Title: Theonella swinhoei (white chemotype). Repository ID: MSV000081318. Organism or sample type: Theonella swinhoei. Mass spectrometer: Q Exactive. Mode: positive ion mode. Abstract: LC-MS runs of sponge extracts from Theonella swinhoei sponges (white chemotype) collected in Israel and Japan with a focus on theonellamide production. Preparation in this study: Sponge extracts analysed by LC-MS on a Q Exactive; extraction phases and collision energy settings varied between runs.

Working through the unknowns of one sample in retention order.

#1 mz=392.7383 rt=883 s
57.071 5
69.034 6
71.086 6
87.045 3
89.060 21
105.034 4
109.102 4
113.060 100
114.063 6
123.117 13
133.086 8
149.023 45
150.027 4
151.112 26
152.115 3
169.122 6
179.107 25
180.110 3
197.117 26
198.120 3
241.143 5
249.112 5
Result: Low-mass fragments fit 123.117 C9H15+, 113.060 C6H9O2+, 89.060 C4H9O2+, 71.086 C5H11+, 69.034 C4H5O+. Often a marker: 89.060 (polyethylene glycol unit); isomers are possible.

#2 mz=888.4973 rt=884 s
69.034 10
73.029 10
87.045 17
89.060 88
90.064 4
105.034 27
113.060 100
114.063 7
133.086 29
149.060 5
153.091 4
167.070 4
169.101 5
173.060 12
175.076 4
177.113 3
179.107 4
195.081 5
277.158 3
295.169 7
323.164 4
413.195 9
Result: Low-mass fragments fit 113.060 C6H9O2+, 89.060 C4H9O2+, 87.045 C4H7O2+, 73.029 C3H5O2+, 69.034 C4H5O+. Often a marker: 89.060 (polyethylene glycol unit); isomers are possible.

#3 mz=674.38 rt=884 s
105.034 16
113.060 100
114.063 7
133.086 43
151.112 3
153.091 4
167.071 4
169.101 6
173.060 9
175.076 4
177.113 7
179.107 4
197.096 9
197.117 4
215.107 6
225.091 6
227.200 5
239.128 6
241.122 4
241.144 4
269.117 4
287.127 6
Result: Low-mass fragments fit 113.060 C6H9O2+.

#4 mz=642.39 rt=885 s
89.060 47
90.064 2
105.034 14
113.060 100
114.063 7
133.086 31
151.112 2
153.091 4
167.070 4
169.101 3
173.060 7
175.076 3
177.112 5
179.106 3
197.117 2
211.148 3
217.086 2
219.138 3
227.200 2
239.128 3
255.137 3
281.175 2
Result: Low-mass fragments fit 113.060 C6H9O2+, 89.060 C4H9O2+. Often a marker: 89.060 (polyethylene glycol unit); isomers are possible.

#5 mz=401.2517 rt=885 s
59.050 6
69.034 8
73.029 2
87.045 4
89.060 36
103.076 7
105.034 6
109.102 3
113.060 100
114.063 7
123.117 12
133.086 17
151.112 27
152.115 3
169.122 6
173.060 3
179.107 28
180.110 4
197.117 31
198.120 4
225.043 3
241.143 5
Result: Low-mass fragments fit 123.117 C9H15+, 113.060 C6H9O2+, 103.076 C5H11O2+, 89.060 C4H9O2+, 69.034 C4H5O+, 59.050 C3H7O+. Often a marker: 89.060 (polyethylene glycol unit); isomers are possible.

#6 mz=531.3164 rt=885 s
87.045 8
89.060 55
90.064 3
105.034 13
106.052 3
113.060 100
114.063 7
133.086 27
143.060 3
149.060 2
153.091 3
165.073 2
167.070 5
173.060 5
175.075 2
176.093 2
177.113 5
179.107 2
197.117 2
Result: Low-mass fragments fit 113.060 C6H9O2+, 89.060 C4H9O2+, 87.045 C4H7O2+. Often a marker: 89.060 (polyethylene glycol unit); isomers are possible.

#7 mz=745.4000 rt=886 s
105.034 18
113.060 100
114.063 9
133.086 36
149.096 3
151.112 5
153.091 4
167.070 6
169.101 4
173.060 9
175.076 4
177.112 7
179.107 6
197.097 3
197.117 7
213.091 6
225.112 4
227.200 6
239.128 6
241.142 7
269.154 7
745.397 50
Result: Low-mass fragments fit 113.060 C6H9O2+.

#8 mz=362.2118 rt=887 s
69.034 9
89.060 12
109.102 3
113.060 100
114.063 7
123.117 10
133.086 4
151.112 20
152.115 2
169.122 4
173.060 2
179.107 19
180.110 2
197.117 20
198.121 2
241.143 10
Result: Low-mass fragments fit 123.117 C9H15+, 113.060 C6H9O2+, 89.060 C4H9O2+, 69.034 C4H5O+.

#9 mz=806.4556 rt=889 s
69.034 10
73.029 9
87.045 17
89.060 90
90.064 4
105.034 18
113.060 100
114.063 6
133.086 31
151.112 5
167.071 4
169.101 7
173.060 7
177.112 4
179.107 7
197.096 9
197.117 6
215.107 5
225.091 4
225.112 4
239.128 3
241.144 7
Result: Low-mass fragments fit 113.060 C6H9O2+, 89.060 C4H9O2+, 87.045 C4H7O2+, 73.029 C3H5O2+, 69.034 C4H5O+. Often a marker: 89.060 (polyethylene glycol unit); isomers are possible.

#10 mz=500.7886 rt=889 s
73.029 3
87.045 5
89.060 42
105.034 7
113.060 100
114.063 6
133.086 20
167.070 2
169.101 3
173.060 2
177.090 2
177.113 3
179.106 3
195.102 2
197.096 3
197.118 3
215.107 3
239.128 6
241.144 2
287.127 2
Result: Low-mass fragments fit 113.060 C6H9O2+, 89.060 C4H9O2+, 87.045 C4H7O2+. Often a marker: 89.060 (polyethylene glycol unit); isomers are possible.

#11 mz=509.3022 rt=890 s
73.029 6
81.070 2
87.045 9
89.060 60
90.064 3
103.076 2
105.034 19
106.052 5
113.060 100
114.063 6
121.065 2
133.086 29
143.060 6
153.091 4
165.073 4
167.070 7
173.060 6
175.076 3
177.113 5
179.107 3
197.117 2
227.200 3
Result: Low-mass fragments fit 113.060 C6H9O2+, 89.060 C4H9O2+, 87.045 C4H7O2+, 73.029 C3H5O2+. Often a marker: 89.060 (polyethylene glycol unit); isomers are possible.

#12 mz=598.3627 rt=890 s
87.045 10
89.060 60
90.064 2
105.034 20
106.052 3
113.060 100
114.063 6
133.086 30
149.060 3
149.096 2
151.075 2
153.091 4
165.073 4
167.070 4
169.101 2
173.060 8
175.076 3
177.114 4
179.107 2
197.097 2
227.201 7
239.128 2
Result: Low-mass fragments fit 113.060 C6H9O2+, 89.060 C4H9O2+, 87.045 C4H7O2+. Often a marker: 89.060 (polyethylene glycol unit); isomers are possible.

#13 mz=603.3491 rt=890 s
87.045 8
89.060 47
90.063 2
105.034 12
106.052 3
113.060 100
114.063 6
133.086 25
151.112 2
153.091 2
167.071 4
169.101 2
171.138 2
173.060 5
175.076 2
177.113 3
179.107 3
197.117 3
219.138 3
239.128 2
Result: Low-mass fragments fit 113.060 C6H9O2+, 89.060 C4H9O2+, 87.045 C4H7O2+. Often a marker: 89.060 (polyethylene glycol unit); isomers are possible.

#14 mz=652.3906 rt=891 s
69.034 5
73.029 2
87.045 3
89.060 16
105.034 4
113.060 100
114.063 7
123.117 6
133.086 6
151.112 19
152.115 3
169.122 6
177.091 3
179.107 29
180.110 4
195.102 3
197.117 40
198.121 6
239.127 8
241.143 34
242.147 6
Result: Low-mass fragments fit 123.117 C9H15+, 113.060 C6H9O2+, 89.060 C4H9O2+. Often a marker: 89.060 (polyethylene glycol unit); isomers are possible.

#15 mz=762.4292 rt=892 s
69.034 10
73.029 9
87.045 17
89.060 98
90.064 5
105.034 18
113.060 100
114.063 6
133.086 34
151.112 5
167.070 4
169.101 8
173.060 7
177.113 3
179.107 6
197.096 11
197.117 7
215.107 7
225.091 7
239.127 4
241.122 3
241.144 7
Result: Low-mass fragments fit 113.060 C6H9O2+, 89.060 C4H9O2+, 87.045 C4H7O2+, 73.029 C3H5O2+, 69.034 C4H5O+. Often a marker: 89.060 (polyethylene glycol unit); isomers are possible.
